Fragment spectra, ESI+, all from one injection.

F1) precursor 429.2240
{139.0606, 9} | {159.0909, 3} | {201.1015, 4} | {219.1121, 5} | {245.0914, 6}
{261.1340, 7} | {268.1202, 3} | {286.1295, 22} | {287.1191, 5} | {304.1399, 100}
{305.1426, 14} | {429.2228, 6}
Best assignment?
Tentative composition C21H29N6O4+. tR 4.1 min.
Peaks: 429.2228 C21H29N6O4+ precursor | 286.1295 C16H18N2O3+• | 261.1340 C13H17N4O2+ loss of C8H12N2O2 | 245.0914 C13H13N2O3+ loss of C8H16N4O | 219.1121 C12H15N2O2+ | 201.1015 C12H13N2O+ | 139.0606 C5H7N4O+

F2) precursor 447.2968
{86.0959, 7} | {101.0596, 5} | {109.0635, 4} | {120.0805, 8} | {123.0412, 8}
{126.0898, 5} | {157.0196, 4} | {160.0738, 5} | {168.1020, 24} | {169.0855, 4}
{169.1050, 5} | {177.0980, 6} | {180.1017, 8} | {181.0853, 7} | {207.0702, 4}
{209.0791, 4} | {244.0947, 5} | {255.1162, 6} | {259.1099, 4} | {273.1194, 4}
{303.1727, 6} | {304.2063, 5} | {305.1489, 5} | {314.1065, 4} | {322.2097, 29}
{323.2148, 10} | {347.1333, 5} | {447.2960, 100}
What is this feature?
Tentative composition C24H39N4O4+. A better scan would help confirm this. tR 4.1 min.
Peaks: 322.2097 C17H28N3O3+ loss of C7H11NO | 305.1489 C16H21N2O4+ loss of C8H18N2 | 303.1727 C22H23O+ loss of C2H16N4O3 | 244.0947 C14H14NO3+ | 180.1017 C10H14NO2+ | 177.0980 C5H13N4O3+ | 169.0855 C9H13O3+ | 168.1020 C9H14NO2+ | 160.0738 C8H8N4+• | 126.0898 C7H12NO+ | 120.0805 C8H10N+ | 109.0635 C7H9O+ | 101.0596 C5H9O2+ | 86.0959 C5H12N+

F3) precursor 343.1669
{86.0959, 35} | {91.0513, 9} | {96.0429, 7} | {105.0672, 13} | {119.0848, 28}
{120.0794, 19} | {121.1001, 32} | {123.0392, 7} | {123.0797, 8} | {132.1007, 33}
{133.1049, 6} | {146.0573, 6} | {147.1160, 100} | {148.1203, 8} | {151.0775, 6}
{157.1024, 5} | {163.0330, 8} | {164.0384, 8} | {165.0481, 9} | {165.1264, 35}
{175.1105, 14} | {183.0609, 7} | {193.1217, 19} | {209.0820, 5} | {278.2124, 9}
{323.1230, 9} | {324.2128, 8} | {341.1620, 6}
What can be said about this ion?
Small ions: 165.1264 C11H17O+, 147.1160 C11H15+, 119.0848 C9H11+, 86.0959 C5H12N+. Often a marker: 86.0959 (leucine or isoleucine immonium); isomers are possible. tR 4.2 min.

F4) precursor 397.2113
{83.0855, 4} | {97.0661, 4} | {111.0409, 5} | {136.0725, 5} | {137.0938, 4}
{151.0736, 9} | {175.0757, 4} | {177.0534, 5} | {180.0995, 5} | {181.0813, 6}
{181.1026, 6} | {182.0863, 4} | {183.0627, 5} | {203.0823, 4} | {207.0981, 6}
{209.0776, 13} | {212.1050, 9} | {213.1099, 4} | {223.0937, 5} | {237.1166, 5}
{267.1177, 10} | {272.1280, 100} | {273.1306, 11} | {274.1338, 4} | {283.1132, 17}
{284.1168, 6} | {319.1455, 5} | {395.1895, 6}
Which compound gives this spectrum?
C23H29N2O4+; most likely C23H28N2O4 as [M+H]+. No structure assigned. tR 4.2 min.

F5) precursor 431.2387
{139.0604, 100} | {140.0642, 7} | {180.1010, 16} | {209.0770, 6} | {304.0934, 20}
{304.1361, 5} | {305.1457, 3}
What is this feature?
Small ions: 139.0604 C5H7N4O+. Ranked ion formulas (unconfirmed): C19H32N6NaO4+, score 0.22. tR 4.2 min.

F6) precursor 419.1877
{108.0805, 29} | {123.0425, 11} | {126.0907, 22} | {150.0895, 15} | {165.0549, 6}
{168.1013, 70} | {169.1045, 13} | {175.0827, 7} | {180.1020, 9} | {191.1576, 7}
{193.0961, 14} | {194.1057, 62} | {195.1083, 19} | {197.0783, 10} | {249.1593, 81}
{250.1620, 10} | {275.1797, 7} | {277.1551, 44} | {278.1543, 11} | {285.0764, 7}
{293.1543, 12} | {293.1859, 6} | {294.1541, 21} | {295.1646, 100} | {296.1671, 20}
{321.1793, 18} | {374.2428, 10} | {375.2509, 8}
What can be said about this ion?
Small ions: 168.1013 C9H14NO2+, 126.0907 C7H12NO+, 108.0805 C7H10N+. tR 4.2 min.

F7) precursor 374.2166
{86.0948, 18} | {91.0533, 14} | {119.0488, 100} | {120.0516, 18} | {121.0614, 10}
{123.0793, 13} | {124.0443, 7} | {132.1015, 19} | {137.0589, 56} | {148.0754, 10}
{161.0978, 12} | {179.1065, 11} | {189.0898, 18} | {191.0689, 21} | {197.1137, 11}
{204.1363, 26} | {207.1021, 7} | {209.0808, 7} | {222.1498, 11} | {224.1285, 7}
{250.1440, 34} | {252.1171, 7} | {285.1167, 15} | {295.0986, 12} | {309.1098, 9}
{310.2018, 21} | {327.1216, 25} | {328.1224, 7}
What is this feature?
Tentative composition C18H32NO7+. tR 4.3 min.
Peaks: 204.1363 C13H18NO+ loss of C5H14O6 | 191.0689 C11H11O3+ loss of C7H21NO4 | 189.0898 C12H13O2+ loss of C6H19NO5 | 179.1065 C11H15O2+ loss of C7H17NO5 | 148.0754 C9H10NO+ | 132.1015 C6H14NO2+ | 119.0488 C8H7O+ | 91.0533 C7H7+
Candidates, with the chance of each: c1ccc2c(c1)OCCOCCOCCOCCOCCOCCO2 as [M+NH4]+ (12%) | CCC(C)C(NC(=O)CC1CCC(=O)C1(O)CC(O)C(O)CC)C(=O)O as [M+H]+ (in silico) (7%) | CC(O)c1ccc2c(c1)OCCOCCOCCOCCOCCO2 as [M+NH4]+ (7%) | other (74%)

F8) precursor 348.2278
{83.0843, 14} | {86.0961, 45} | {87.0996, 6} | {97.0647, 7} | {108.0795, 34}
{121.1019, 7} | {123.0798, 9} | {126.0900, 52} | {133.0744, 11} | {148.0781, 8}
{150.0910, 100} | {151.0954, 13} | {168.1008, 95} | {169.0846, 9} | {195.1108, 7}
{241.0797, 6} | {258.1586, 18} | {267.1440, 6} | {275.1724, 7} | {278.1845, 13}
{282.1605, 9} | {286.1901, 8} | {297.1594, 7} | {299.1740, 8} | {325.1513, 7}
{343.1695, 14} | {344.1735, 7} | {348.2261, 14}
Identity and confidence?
Small ions: 150.0910 C9H12NO+, 97.0647 C6H9O+, 86.0961 C5H12N+. Often a marker: 86.0961 (leucine or isoleucine immonium); isomers are possible. tR 4.4 min.

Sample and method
Species named by the depositors: Homo sapiens
Acquired on: maXis
Study design: A foodomics reference dataset profiling metabolites of many foods, beverages, feces and plasma by untargeted LC-MS/MS. Each run is a different food item, so there is no designed comparison between conditions.
Extract: ethanol
Method: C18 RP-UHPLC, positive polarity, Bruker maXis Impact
Title: CIAO C18-LC-MS/MS Positive Polarity
Tags: fecal, plasma, food
